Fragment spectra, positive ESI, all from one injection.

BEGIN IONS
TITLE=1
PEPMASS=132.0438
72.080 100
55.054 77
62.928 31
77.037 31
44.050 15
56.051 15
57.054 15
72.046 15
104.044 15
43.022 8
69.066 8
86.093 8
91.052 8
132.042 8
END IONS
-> Tentative composition C8H6NO+. Possibly formed in the source. Some main peaks are unassigned, so the spectrum may be mixed. Retention 43 s.

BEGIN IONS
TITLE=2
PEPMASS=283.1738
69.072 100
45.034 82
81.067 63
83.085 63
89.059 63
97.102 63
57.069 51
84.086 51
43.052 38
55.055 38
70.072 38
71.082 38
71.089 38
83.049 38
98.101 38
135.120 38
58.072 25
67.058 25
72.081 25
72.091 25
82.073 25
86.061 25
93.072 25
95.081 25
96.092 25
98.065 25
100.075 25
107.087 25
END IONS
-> Composition C12H27O7+; not identified further. A better scan would help confirm this. Some main peaks are unassigned, so the spectrum may be mixed. The spectrum may be mixed. Retention 43 s.

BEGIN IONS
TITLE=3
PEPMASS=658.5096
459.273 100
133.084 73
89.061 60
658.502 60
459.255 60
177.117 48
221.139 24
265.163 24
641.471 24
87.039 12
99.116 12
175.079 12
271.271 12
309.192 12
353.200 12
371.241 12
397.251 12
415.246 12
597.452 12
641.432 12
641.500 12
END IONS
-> C33H72NO11+; most likely C33H68O11 as [M+NH4]+. No structure assigned. Some main peaks are unassigned, so the spectrum may be mixed. Retention 43 s.

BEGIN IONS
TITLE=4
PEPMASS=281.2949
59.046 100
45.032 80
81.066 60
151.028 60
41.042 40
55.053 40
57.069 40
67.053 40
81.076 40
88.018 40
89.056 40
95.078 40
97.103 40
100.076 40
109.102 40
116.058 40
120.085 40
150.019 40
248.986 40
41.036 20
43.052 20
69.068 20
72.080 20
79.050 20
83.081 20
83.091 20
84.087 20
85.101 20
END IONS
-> Fragments with one fitting formula: 109.102 C8H13+, 85.101 C6H13+, 72.080 C4H10N+, 69.068 C5H9+, 57.069 C4H9+, 55.053 C4H7+, 45.032 C2H5O+. The spectrum may be mixed. Retention 43 s.

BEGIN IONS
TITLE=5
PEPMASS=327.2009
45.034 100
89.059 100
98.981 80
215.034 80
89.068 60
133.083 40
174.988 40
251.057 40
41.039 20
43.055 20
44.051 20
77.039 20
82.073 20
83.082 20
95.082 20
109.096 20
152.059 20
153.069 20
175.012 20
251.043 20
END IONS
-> [M+H]+ of C14H30O8; a weak lead is heptaethylene glycol, OCCOCCOCCOCCOCCOCCOCCO or something close to it. Retention 43 s.

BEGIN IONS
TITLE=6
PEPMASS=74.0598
42.033 100 C2H4N+ (loss of CH4O)
44.050 100 C2H6N+ (loss of CH2O)
58.029 100 C2H4NO+ (loss of CH4)
46.068 67
44.056 33
56.049 33 C3H6N+ (loss of H2O)
74.059 33 C3H8NO+ (precursor)
END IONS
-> Tentative composition C3H8NO+. Estimated probability 0.84. Retention 44 s.
Candidates for C3H7NO [M+H]+, with the chance of each: 0.14 Propanamide, CCC(N)=O; 0.86 not listed

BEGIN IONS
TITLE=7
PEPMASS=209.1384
45.032 100 C2H5O+
59.047 52
89.060 28 C4H9O2+
138.069 28
93.068 14
41.037 7 C3H5+
43.014 7
43.022 7
57.029 7
69.068 7
81.063 7
84.937 7
91.051 7
93.079 7
95.086 7 C7H11+
107.084 7 C8H11+
119.083 7
121.027 7
121.069 7
123.034 7
END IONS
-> Tentatively COCCOCCOCCOCCO (C9H20O5, [M+H]+). Estimated probability 0.57. Retention 44 s.
Candidates for C9H20O5 [M+H]+, with the chance of each: 0.57 COCCOCCOCCOCCO; 0.43 not listed

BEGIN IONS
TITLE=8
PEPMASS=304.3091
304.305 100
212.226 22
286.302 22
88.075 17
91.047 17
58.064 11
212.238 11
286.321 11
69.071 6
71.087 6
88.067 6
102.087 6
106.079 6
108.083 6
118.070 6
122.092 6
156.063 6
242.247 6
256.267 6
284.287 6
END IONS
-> Fragments with one fitting formula: 88.075 C4H10NO+, 71.087 C5H11+, 69.071 C5H9+, 58.064 C3H8N+. Retention 44 s.

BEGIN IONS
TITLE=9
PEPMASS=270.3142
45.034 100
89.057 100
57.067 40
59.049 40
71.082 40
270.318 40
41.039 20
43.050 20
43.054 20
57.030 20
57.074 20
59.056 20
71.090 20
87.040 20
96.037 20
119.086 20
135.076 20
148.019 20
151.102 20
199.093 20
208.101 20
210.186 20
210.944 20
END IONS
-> Tentative composition C18H40N+. A better scan would help confirm this. Some main peaks are unassigned, so the spectrum may be mixed. The spectrum may be mixed. Retention 45 s.

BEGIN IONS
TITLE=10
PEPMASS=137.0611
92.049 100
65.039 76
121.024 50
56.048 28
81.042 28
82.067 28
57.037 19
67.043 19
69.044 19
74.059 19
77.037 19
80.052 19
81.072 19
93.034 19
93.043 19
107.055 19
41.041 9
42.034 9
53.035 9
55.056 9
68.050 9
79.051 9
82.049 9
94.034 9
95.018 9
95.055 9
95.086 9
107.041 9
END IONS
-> Fragments with one fitting formula: 74.059 C3H8NO+, 65.039 C5H5+, 42.034 C2H4N+. Retention 45 s.

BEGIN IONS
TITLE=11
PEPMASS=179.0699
59.050 100 C3H7O+
91.051 100
137.059 100 C8H9O2+ (loss of C2H2O)
45.032 67 C2H5O+
79.056 67
105.070 67 C8H9+ (loss of C2H2O3)
107.048 67 C7H7O+ (loss of C3H4O2)
119.052 67
57.030 33
77.038 33 C6H5+
95.080 33
121.021 33
END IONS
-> C10H11O3+; most likely C10H10O3 as [M+H]+. No structure assigned. Estimated probability 0.81. Retention 45 s.

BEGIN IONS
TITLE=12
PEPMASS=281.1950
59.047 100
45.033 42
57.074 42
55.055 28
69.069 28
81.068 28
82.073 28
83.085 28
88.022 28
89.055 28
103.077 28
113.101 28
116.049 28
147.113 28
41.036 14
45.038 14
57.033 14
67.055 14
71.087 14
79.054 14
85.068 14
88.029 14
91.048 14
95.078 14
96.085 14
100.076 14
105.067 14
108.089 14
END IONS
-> Fragments with one fitting formula: 83.085 C6H11+, 79.054 C6H7+, 71.087 C5H11+, 69.069 C5H9+, 67.055 C5H7+, 57.033 C3H5O+, 55.055 C4H7+, 45.033 C2H5O+. Retention 45 s.

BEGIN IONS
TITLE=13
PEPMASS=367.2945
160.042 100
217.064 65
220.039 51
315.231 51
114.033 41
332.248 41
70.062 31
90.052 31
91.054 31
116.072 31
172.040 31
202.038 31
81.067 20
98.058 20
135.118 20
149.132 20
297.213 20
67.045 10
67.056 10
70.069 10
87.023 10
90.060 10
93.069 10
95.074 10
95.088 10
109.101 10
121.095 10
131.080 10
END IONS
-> Fragments with one fitting formula: 149.132 C11H17+, 131.080 C5H11N2O2+. The spectrum may be mixed. Retention 46 s.

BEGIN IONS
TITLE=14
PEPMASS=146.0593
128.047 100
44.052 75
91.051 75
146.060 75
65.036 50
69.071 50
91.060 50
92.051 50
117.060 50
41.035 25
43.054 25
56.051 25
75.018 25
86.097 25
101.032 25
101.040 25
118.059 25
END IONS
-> Composition C9H8NO+; not identified further. A better scan would help confirm this. Some main peaks are unassigned, so the spectrum may be mixed. Retention 47 s.

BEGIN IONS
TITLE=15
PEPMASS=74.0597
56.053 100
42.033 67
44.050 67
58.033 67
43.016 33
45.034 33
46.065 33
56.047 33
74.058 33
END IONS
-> Composition C3H8NO+; not identified further. A better scan would help confirm this. Retention 47 s.

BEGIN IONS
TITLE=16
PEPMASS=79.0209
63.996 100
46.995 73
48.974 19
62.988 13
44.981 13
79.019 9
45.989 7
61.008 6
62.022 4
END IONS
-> Tentative composition C2H7OS+. The call may need more than this one scan. Some main peaks are unassigned, so the spectrum may be mixed. Retention 47 s.

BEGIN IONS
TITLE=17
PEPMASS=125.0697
96.069 100
81.045 67 C4H5N2+ (loss of C2H4O)
42.032 16 C2H4N+ (loss of C4H5NO)
56.049 12 C3H6N+ (loss of C3H3NO)
84.086 12
97.078 12
46.996 8
64.001 8
68.048 8 C4H6N+ (loss of C2H3NO)
83.059 8 C4H7N2+ (loss of C2H2O)
84.039 8
95.055 8
41.037 4 C3H5+ (loss of C3H4N2O)
43.017 4 C2H3O+ (loss of C4H6N2)
54.029 4
55.046 4
80.050 4 C5H6N+ (loss of CH3NO)
82.049 4
109.073 4
110.080 4
125.072 4
END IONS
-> Tentative composition C6H9N2O+. A better scan would help confirm this. Estimated probability 0.71. Retention 47 s.
Candidates for C6H8N2O [M+H]+, with the chance of each: 0.12 Cn1cnc(CC=O)c1; 0.04 2-(3-methylimidazol-4-yl)acetaldehyde, Cn1cncc1CC=O; 0.84 not listed

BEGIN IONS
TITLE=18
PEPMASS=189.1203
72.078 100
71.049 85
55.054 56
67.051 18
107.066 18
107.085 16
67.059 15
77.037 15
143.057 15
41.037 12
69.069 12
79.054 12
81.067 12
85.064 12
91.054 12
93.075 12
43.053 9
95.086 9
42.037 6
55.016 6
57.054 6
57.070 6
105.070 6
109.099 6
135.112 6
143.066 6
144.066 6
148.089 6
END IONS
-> Fragments with one fitting formula: 135.112 C5H15N2O2+, 41.037 C3H5+. Retention 47 s.

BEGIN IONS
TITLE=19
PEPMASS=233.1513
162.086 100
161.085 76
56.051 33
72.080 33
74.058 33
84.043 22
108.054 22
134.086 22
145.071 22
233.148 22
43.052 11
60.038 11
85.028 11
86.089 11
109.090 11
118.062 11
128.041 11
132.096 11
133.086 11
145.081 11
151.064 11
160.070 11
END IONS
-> Tentative composition C10H21N2O4+. The call may need more than this one scan. The spectrum may be mixed. Retention 48 s.

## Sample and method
Species: Homo sapiens
Mass spectrometer: ABI Sciex 6600 TripleTOF
Study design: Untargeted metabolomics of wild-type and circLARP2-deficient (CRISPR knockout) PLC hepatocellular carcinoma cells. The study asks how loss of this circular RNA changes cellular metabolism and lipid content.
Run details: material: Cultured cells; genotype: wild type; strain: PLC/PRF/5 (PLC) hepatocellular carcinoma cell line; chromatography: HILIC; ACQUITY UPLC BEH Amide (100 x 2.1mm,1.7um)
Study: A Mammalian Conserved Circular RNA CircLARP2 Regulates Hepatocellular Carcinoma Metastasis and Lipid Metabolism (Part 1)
